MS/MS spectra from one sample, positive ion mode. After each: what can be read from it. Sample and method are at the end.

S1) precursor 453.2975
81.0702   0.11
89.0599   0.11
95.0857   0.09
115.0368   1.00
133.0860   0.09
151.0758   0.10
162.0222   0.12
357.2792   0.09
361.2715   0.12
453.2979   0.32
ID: Ion formula probably C22H46O7P+. This ion alone may not settle the call. Retention time: 5.5 min.

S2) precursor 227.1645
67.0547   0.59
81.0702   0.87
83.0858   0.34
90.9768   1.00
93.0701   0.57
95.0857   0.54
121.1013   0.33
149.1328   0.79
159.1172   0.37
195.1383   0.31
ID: Ion C13H23O3+, likely [M+H]+ of C13H22O3; structure open. Estimated probability 0.86. Retention time: 5.5 min.
Peak assignments: 67.0547 C5H7+; 81.0702 C6H9+; 83.0858 C6H11+; 93.0701 C7H9+; 95.0857 C7H11+; 149.1328 C11H17+; 159.1172 C12H15+; 195.1383 C12H19O2+

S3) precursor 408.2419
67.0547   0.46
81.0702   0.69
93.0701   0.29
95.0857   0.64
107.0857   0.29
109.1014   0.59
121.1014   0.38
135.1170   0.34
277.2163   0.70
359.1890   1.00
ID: Ion C19H38NO6S+, likely [M+NH4]+ of C19H34O6S; structure open. This scan alone may not settle the call. Estimated probability 0.74. Retention time: 5.5 min.
Peak assignments: 67.0547 C5H7+; 81.0702 C6H9+; 93.0701 C7H9+; 95.0857 C7H11+; 107.0857 C8H11+; 109.1014 C8H13+; 135.1170 C10H15+; 277.2163 C18H29O2+; 359.1890 C18H31O5S+

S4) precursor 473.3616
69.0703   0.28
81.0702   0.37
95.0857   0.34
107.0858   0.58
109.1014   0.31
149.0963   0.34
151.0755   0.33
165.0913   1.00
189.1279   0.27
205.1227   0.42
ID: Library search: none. Formula: undetermined. By mass alone: 165.0913 C10H13O2+, 151.0755 C9H11O2+, 149.0963 C10H13O+, 109.1014 C8H13+, 107.0858 C8H11+, 95.0857 C7H11+, 81.0702 C6H9+, 69.0703 C5H9+. Retention time: 5.5 min.

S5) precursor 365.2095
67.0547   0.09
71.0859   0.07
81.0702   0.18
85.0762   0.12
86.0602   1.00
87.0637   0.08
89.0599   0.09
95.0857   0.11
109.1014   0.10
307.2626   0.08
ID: Ion formula probably C19H34KO4+. This ion alone may not settle the call. Much of the strong signal is not assigned to this ion. Retention time: 5.5 min.

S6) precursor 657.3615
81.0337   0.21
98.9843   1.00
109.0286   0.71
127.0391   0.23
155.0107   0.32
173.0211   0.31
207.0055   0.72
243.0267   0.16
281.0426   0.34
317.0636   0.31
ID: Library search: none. Ranked ion formulas (unconfirmed): C30H58O13P+ (score 0.30, explains 97%); C35H54NaO10+ (score 0.13, explains 97%). By mass alone: 127.0391 C6H7O3+, 109.0286 C6H5O2+, 81.0337 C5H5O+. Retention time: 5.5 min.

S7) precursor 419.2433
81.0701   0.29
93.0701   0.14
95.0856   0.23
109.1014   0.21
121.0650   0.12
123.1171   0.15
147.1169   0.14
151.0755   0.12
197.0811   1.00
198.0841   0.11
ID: Ion formula probably C24H35O6+. Estimated probability 0.61. Retention time: 5.5 min.
Peak assignments: 81.0701 C6H9+; 93.0701 C7H9+; 95.0856 C7H11+; 109.1014 C8H13+; 121.0650 C8H9O+; 123.1171 C9H15+; 147.1169 C11H15+; 151.0755 C9H11O2+; 197.0811 C10H13O4+

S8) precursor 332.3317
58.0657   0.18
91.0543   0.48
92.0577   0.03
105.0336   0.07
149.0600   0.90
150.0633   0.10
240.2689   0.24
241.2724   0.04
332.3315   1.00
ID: The ion is C23H42N+. Retention time: 5.6 min.

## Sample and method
Species: Mus musculus
MS platform: Q Exactive
Preparation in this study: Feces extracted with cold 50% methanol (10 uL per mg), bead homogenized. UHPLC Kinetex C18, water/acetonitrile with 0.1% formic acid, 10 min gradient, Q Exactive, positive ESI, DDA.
Method: C18 positive mode DDA Q Exactive
Material: feces
Dataset: Maternal Infant Mouse Antibiotics
